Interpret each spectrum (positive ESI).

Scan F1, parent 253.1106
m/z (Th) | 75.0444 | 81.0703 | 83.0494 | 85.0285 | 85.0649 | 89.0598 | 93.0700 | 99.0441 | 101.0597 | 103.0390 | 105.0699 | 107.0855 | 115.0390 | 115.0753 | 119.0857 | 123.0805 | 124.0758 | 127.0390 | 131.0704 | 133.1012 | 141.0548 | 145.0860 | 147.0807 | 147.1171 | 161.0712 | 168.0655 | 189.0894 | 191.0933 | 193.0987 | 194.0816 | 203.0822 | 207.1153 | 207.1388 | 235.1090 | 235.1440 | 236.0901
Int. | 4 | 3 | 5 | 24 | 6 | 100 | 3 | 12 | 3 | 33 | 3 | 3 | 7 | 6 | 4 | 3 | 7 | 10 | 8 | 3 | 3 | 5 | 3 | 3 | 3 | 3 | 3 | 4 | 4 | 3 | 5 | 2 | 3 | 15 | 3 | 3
Small ions: 145.0860 C7H13O3+, 131.0704 C6H11O3+, 124.0758 C7H10NO+, 115.0753 C6H11O2+, 103.0390 C4H7O3+, 89.0598 C4H9O2+, 85.0649 C5H9O+. Possible markers: 89.0598 (polyethylene glycol unit). Formula candidates: C10H21O5S+, score 0.20. RT 57 s.

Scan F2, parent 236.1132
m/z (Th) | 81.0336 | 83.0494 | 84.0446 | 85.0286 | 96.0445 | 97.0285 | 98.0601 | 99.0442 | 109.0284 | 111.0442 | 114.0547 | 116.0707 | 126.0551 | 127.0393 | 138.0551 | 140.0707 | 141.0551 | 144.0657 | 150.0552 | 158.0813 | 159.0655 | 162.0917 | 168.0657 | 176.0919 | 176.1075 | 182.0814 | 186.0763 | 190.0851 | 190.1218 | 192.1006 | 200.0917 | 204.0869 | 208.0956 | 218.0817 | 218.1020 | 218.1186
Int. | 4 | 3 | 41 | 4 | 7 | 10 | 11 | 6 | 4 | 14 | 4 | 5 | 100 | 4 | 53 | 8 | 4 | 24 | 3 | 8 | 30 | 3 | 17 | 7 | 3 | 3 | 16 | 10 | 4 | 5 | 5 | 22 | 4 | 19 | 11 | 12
Ion C9H18NO6+, likely [M+H]+ of C9H17NO6; structure open. (p = 0.86). RT 54 s.
Peaks: 84.0446: C4H6NO+; 96.0445: C5H6NO+; 97.0285: C5H5O2+; 98.0601: C5H8NO+; 99.0442: C5H7O2+; 111.0442: C6H7O2+; 114.0547: C5H8NO2+; 116.0707: C5H10NO2+; 126.0551: C6H8NO2+; 127.0393: C6H7O3+; 138.0551: C7H8NO2+ (C2H10O4 lost); 140.0707: C7H10NO2+ (C2H8O4 lost); 141.0551: C7H9O3+ (C2H9NO3 lost); 144.0657: C6H10NO3+ (C3H8O3 lost); 158.0813: C7H12NO3+ (C2H6O3 lost); 159.0655: C7H11O4+ (C2H7NO2 lost); 168.0657: C8H10NO3+ (CH8O3 lost); 176.0919: C7H14NO4+ (C2H4O2 lost); 186.0763: C8H12NO4+ (CH6O2 lost); 200.0917: C9H14NO4+ (2 H2O lost); 204.0869: C8H14NO5+ (CH4O lost); 218.1020: C9H16NO5+ (H2O lost)

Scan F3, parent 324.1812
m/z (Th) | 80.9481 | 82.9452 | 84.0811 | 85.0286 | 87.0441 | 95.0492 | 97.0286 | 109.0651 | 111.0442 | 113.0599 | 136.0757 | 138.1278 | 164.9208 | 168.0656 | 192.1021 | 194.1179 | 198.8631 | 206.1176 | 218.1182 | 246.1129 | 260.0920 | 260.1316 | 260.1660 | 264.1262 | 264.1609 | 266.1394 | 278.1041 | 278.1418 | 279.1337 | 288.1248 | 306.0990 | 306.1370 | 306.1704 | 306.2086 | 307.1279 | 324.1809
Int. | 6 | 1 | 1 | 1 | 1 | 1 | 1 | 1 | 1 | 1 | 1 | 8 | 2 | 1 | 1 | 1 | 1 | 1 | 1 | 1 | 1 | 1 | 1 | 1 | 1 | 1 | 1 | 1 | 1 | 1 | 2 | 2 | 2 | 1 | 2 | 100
Ion formula probably C17H26NO5+. A better scan would help confirm this. RT 44 s.

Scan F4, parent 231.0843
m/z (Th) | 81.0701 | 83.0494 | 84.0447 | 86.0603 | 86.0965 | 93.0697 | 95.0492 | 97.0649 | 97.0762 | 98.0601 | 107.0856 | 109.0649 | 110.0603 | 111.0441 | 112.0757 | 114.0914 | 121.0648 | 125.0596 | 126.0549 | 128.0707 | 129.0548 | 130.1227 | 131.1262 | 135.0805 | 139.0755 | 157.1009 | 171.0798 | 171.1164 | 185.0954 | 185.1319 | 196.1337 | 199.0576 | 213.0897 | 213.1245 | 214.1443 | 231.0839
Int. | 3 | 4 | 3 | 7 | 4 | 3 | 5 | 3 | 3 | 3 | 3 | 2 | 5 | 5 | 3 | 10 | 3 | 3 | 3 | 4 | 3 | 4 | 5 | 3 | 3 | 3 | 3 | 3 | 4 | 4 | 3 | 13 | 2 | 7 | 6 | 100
Losses from the precursor: CH4O to 199.0576. Small ions: 171.1164 C13H15+, 157.1009 C12H13+, 128.0707 C6H10NO2+, 126.0549 C6H8NO2+, 125.0596 C7H9O2+, 121.0648 C8H9O+, 112.0757 C6H10NO+, 110.0603 C6H8NO+, 107.0856 C8H11+, 98.0601 C5H8NO+, 97.0762 C5H9N2+, 95.0492 C6H7O+, 93.0697 C7H9+, 86.0603 C4H8NO+, 84.0447 C4H6NO+, 81.0701 C6H9+. Possible markers: 84.0447 (glutamate or glutamine fragment). RT 54 s.

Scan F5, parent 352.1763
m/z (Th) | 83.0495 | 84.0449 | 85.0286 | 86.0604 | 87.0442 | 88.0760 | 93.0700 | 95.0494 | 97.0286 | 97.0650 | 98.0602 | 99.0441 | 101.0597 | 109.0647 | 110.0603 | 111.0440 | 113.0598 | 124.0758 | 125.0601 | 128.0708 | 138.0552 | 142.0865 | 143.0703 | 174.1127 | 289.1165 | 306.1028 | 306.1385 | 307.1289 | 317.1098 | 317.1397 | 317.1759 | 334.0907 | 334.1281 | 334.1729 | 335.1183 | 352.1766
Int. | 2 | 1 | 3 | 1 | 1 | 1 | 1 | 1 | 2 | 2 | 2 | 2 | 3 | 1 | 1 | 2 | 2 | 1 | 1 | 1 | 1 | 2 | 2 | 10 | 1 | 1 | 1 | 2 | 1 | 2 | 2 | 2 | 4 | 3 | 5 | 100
Ion formula probably C18H26NO6+. A better scan would help confirm this. (p = 0.76). RT 49 s.
Peaks: 83.0495: C5H7O+; 84.0449: C4H6NO+; 85.0286: C4H5O2+; 86.0604: C4H8NO+; 87.0442: C4H7O2+; 88.0760: C4H10NO+; 93.0700: C7H9+; 95.0494: C6H7O+; 97.0286: C5H5O2+; 97.0650: C6H9O+; 98.0602: C5H8NO+; 99.0441: C5H7O2+; 101.0597: C5H9O2+; 109.0647: C7H9O+; 110.0603: C6H8NO+; 111.0440: C6H7O2+; 113.0598: C6H9O2+; 124.0758: C7H10NO+; 125.0601: C7H9O2+; 128.0708: C6H10NO2+; 138.0552: C7H8NO2+; 142.0865: C7H12NO2+; 143.0703: C7H11O3+; 174.1127: C8H16NO3+; 352.1766: C18H26NO6+ (precursor)

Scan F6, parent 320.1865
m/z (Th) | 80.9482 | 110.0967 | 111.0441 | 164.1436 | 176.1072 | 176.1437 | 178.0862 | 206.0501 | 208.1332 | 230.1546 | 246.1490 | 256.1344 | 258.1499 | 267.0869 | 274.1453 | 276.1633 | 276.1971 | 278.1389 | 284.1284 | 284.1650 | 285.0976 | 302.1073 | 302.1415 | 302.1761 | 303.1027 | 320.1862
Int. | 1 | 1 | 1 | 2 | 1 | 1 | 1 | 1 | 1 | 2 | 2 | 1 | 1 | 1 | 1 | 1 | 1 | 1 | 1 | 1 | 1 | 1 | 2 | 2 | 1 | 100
Ion formula probably C18H26NO4+. (p = 0.85). RT 42 s.
Peaks: 110.0967: C7H12N+; 111.0441: C6H7O2+; 164.1436: C11H18N+; 176.1072: C11H14NO+; 176.1437: C12H18N+; 178.0862: C10H12NO2+; 208.1332: C12H18NO2+; 230.1546: C15H20NO+ (C3H6O3 lost); 246.1490: C15H20NO2+ (C3H6O2 lost); 258.1499: C16H20NO2+ (C2H6O2 lost); 278.1389: C15H20NO4+ (C3H6 lost); 284.1650: C18H22NO2+ (2 H2O lost); 302.1761: C18H24NO3+ (H2O lost); 320.1862: C18H26NO4+ (precursor)

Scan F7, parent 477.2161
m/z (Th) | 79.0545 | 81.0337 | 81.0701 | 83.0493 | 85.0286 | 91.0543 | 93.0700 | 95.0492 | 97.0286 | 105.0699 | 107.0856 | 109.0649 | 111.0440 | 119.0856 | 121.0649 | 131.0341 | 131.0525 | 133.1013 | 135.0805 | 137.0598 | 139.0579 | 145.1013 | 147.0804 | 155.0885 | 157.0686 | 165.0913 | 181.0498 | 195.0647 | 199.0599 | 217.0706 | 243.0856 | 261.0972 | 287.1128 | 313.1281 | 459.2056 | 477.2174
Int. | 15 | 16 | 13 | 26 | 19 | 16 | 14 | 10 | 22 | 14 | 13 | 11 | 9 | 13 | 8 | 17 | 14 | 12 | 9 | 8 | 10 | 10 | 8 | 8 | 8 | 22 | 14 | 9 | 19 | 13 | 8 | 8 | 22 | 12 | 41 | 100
Losses from the precursor: H2O to 459.2056. Small ions: 165.0913 C10H13O2+, 145.1013 C11H13+, 137.0598 C8H9O2+, 135.0805 C9H11O+, 133.1013 C10H13+, 131.0341 C5H7O4+, 121.0649 C8H9O+, 119.0856 C9H11+, 111.0440 C6H7O2+, 109.0649 C7H9O+, 107.0856 C8H11+, 105.0699 C8H9+, 97.0286 C5H5O2+, 95.0492 C6H7O+, 93.0700 C7H9+, 91.0543 C7H7+, 85.0286 C4H5O2+, 83.0493 C5H7O+, 81.0701 C6H9+, 81.0337 C5H5O+, 79.0545 C6H7+. Possible markers: 91.0543 (benzyl or tropylium). Formula candidates: C22H37O9S+, score 0.21. RT 56 s.

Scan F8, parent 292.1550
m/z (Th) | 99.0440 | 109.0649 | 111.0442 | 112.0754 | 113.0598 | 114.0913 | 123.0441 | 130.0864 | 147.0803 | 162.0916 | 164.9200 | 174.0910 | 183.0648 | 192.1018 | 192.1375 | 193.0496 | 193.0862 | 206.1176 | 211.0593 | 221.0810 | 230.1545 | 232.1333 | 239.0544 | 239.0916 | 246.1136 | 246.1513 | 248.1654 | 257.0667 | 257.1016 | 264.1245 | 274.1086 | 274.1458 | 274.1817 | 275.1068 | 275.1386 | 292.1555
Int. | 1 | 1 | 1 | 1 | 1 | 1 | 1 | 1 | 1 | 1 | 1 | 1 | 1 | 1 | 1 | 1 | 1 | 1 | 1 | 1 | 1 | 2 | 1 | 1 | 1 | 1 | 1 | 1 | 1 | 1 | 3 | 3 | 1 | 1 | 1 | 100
Composition C16H22NO4+; not identified further. A better scan would help confirm this. (p = 0.96). RT 48 s.
Peaks: 99.0440: C5H7O2+; 109.0649: C7H9O+; 111.0442: C6H7O2+; 112.0754: C6H10NO+; 113.0598: C6H9O2+; 114.0913: C6H12NO+; 123.0441: C7H7O2+; 130.0864: C6H12NO2+; 147.0803: C10H11O+; 162.0916: C10H12NO+; 174.0910: C11H12NO+; 183.0648: C9H11O4+; 192.1018: C11H14NO2+; 192.1375: C12H18NO+; 193.0496: C10H9O4+ (C6H13N lost); 193.0862: C11H13O3+ (C5H9NO lost); 206.1176: C12H16NO2+ (C4H6O2 lost); 221.0810: C12H13O4+ (C4H9N lost); 230.1545: C15H20NO+ (CH2O3 lost); 232.1333: C14H18NO2+ (C2H4O2 lost); 248.1654: C15H22NO2+ (CO2 lost); 292.1555: C16H22NO4+ (precursor)

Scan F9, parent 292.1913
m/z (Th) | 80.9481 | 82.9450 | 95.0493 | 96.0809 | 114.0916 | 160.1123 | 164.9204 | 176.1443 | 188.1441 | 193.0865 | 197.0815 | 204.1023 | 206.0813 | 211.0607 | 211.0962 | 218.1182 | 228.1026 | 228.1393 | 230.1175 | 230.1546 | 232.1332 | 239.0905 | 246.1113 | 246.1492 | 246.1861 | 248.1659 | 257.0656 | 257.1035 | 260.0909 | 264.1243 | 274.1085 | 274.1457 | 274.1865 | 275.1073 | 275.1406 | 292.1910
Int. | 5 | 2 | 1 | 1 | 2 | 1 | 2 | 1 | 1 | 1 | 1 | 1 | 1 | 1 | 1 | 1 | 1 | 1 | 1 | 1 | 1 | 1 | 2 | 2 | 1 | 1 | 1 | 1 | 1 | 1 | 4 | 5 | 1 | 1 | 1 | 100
Ion formula probably C17H26NO3+. A better scan would help confirm this. RT 44 s.

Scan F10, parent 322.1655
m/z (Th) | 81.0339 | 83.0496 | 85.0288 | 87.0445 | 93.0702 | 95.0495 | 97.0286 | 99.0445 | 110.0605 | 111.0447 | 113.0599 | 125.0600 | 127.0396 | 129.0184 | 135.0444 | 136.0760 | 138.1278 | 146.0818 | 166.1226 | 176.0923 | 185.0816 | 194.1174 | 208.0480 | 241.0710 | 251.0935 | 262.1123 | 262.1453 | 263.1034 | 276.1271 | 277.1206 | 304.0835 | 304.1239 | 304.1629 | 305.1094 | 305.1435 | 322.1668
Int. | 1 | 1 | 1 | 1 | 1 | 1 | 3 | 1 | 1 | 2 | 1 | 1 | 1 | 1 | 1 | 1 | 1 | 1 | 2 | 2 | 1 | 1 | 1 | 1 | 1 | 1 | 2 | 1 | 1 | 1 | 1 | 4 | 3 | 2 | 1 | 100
Ion C17H24NO5+, likely [M+H]+ of C17H23NO5; structure open. A better scan would help confirm this. (p = 0.73). RT 49 s.
Peaks: 81.0339: C5H5O+; 83.0496: C5H7O+; 85.0288: C4H5O2+; 87.0445: C4H7O2+; 93.0702: C7H9+; 95.0495: C6H7O+; 97.0286: C5H5O2+; 99.0445: C5H7O2+; 110.0605: C6H8NO+; 111.0447: C6H7O2+; 113.0599: C6H9O2+; 125.0600: C7H9O2+; 127.0396: C6H7O3+; 129.0184: C5H5O4+; 135.0444: C8H7O2+; 136.0760: C8H10NO+; 138.1278: C9H16N+; 146.0818: C6H12NO3+; 166.1226: C10H16NO+; 176.0923: C7H14NO4+; 185.0816: C9H13O4+; 194.1174: C11H16NO2+; 322.1668: C17H24NO5+ (precursor)

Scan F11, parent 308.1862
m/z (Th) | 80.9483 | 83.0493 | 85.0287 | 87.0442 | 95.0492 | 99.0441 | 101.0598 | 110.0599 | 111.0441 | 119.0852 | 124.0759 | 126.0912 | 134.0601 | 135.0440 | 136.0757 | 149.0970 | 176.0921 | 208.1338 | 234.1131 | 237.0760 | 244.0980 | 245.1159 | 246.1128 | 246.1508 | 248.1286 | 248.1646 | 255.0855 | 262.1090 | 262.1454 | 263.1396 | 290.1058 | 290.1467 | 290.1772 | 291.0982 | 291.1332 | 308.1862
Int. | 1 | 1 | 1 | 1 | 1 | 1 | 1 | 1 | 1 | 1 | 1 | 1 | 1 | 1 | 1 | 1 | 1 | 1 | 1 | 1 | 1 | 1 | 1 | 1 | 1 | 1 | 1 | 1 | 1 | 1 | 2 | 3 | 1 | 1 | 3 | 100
Composition C17H26NO4+; not identified further. A better scan would help confirm this. RT 48 s.

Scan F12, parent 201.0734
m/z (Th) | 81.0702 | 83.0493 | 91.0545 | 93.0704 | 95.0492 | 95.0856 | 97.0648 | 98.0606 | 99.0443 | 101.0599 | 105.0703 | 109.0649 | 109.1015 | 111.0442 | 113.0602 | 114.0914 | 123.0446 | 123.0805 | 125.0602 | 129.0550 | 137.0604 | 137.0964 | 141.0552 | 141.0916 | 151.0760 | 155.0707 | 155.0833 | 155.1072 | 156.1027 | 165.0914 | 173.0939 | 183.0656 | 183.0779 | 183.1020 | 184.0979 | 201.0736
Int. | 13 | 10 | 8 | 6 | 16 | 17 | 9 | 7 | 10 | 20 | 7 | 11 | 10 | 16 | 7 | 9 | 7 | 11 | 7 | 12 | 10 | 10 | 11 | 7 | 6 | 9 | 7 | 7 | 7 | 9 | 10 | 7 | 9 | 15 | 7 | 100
Ion formula probably C7H14NaO5+. RT 55 s.

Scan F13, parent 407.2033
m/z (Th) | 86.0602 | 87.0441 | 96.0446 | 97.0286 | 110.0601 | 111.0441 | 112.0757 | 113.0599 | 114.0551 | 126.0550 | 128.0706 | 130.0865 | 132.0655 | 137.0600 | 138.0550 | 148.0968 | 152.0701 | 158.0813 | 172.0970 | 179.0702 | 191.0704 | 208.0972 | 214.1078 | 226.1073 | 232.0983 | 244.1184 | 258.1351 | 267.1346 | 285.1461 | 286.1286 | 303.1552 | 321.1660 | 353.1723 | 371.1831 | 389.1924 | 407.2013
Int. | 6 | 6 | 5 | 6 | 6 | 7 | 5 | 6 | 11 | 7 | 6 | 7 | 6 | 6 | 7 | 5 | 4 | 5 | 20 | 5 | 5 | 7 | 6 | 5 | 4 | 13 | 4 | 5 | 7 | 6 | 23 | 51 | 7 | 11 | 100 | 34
Losses from the precursor: H2O to 389.1924, 2 H2O to 371.1831. Small ions: 172.0970 C8H14NO3+, 158.0813 C7H12NO3+, 148.0968 C6H14NO3+, 138.0550 C7H8NO2+, 137.0600 C8H9O2+, 132.0655 C5H10NO3+, 130.0865 C6H12NO2+, 128.0706 C6H10NO2+, 126.0550 C6H8NO2+, 114.0551 C5H8NO2+, 113.0599 C6H9O2+, 112.0757 C6H10NO+, 111.0441 C6H7O2+, 110.0601 C6H8NO+, 97.0286 C5H5O2+, 87.0441 C4H7O2+, 86.0602 C4H8NO+. Formula candidates: C17H31N2O9+, score 0.43; C18H35N2O4S2+, score 0.35. RT 54 s.

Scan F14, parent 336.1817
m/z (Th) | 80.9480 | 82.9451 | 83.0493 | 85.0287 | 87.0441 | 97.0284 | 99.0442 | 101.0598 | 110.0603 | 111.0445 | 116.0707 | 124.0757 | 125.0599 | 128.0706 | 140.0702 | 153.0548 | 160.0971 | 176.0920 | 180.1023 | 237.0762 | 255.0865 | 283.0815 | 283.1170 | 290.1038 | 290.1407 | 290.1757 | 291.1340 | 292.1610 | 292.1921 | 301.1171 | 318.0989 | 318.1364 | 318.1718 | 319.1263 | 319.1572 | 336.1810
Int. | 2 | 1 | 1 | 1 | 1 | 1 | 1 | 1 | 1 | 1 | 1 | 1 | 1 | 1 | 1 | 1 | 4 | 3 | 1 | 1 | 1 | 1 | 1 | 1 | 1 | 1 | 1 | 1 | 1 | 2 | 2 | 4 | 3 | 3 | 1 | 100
Ion C18H26NO5+, likely [M+H]+ of C18H25NO5; structure open. A better scan would help confirm this. (p = 0.71). RT 45 s.
Peaks: 83.0493: C5H7O+; 85.0287: C4H5O2+; 87.0441: C4H7O2+; 97.0284: C5H5O2+; 99.0442: C5H7O2+; 101.0598: C5H9O2+; 110.0603: C6H8NO+; 111.0445: C6H7O2+; 116.0707: C5H10NO2+; 124.0757: C7H10NO+; 125.0599: C7H9O2+; 128.0706: C6H10NO2+; 140.0702: C7H10NO2+; 153.0548: C8H9O3+; 160.0971: C7H14NO3+; 176.0920: C7H14NO4+; 180.1023: C10H14NO2+; 237.0762: C12H13O5+ (C6H13N lost); 290.1757: C17H24NO3+ (CH2O2 lost); 336.1810: C18H26NO5+ (precursor)

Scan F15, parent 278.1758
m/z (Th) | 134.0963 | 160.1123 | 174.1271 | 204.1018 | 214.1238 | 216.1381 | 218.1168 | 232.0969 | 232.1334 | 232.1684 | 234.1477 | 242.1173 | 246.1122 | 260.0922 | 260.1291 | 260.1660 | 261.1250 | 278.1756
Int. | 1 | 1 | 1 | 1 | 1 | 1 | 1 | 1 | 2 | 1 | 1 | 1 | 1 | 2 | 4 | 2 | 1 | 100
Ion formula probably C16H24NO3+. RT 42 s.

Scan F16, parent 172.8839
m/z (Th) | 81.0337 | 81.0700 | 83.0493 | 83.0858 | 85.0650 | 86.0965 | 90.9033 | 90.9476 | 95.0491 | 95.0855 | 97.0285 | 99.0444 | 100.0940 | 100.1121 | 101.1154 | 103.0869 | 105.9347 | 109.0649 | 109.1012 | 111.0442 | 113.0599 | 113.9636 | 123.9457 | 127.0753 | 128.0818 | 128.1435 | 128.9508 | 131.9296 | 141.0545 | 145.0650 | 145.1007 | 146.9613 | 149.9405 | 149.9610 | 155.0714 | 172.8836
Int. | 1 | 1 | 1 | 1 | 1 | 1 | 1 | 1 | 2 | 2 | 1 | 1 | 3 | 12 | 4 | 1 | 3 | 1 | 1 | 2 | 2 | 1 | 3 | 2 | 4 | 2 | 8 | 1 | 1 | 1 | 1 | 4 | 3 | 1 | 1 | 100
Unknown. RT 47 s.

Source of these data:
Source given for the study: environmental samples
Instrument: Q Exactive
Study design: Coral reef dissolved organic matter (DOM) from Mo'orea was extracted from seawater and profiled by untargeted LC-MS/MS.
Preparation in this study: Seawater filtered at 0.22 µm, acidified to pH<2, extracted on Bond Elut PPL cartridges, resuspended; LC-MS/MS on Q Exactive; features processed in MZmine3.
Material: seawater DOM (PPL extract)
Setting: coral reef, Mo'orea
Method: Q Exactive LC-MS/MS, PPL extract
Project: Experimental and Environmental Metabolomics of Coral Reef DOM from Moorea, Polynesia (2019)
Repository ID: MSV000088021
